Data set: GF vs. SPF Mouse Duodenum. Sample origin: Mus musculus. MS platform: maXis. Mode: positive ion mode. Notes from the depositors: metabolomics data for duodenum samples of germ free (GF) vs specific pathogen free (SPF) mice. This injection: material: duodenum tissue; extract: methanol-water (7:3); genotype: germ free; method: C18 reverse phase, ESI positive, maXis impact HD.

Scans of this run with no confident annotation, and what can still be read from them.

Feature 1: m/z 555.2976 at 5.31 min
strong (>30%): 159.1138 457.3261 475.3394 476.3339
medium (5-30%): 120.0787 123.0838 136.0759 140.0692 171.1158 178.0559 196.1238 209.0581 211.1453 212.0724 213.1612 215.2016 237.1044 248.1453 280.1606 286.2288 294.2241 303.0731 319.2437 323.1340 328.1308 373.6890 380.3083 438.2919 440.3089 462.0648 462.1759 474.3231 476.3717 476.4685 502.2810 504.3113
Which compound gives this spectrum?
Ion formula C27H48NaO8S+; adduct and structure open. A better scan would help confirm this.

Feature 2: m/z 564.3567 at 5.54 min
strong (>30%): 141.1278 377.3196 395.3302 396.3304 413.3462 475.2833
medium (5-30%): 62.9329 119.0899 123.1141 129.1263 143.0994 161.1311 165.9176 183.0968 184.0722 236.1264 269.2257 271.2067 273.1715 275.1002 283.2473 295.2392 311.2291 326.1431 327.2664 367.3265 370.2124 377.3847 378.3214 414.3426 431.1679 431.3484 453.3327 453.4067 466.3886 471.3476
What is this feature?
Tentative composition C28H54NO8S+. This ion alone may not settle the call.

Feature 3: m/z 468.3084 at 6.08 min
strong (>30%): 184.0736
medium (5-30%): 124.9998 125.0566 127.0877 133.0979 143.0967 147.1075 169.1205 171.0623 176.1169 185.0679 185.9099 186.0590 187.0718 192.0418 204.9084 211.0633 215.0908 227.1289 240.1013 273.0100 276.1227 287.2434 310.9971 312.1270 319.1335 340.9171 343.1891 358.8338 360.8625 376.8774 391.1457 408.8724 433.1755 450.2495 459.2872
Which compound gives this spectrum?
Tentative composition C22H47NO7P+.

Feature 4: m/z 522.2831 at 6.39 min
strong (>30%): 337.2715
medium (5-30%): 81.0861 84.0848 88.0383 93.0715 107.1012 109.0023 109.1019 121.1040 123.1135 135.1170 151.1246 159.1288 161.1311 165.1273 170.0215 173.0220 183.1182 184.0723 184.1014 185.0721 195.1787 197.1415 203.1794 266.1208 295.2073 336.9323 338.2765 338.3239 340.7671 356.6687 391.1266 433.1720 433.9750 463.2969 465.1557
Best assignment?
Tentative composition C24H45NO9P+.

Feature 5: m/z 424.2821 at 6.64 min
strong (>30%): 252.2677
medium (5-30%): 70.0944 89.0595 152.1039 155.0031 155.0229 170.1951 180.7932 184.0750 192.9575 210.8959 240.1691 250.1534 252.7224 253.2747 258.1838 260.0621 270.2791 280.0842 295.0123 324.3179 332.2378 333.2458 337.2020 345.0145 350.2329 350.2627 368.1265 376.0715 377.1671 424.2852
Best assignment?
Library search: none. Candidate ion formulas, none certain: C20H43NO6P+, score 0.12. Fragments with one fitting formula: 89.0595 C4H9O2+.

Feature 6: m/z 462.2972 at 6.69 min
strong (>30%): 290.2832 [C20H36N+] 308.2957 [C20H38NO+]
medium (5-30%): 80.0529 81.0709 [C6H9+] 84.0819 95.0882 105.0680 109.0996 121.0996 122.1109 124.0294 132.0953 135.1166 [C10H15+] 155.0125 158.0921 175.1238 176.1406 177.1684 180.1778 181.0284 184.0749 [C12H10NO+] 184.1146 191.1860 198.0544 206.1909 [C14H24N+] 220.2022 243.8707 247.2397 291.2901 292.3067 309.3010 372.2493 [C16H39NO6P+ (loss of C7H6)] 388.2575 389.2698 444.2928 462.2943 [precursor]
What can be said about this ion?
Tentative composition C23H45NO6P+. (p = 0.80)

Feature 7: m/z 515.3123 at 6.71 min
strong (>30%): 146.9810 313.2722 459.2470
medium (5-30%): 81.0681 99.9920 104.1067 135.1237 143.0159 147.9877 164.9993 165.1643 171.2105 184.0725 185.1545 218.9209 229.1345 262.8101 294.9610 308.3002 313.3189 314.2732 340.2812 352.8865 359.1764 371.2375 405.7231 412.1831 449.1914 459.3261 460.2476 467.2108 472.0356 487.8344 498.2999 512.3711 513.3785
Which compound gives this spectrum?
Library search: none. No confident formula. Fragments with one fitting formula: 171.2105 C12H27+, 165.1643 C12H21+, 104.1067 C5H14NO+.

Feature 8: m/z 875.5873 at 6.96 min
strong (>30%): 438.2953 439.3018
medium (5-30%): 102.8891 104.1055 147.0715 149.1350 184.0757 [C12H10NO+] 198.0523 [C5H13NO5P+] 239.0615 257.1342 266.2881 267.2955 268.2196 284.2917 289.9742 291.8254 325.0667 353.2978 364.2602 [C18H39NO4P+] 395.2492 420.2859 [C21H43NO5P+] 421.2843 439.0083 440.3001 480.3124 [C30H42NO4+] 486.2752 [C21H46NO7P2+] 502.2962 518.3265 522.3503 529.3200 541.3516 542.7169 544.3394 545.3571 [C24H54N2O9P+] 662.5187 835.9341
Which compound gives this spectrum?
Tentative composition C42H89N2O12P2+. This ion alone may not settle the call. (p = 0.57)
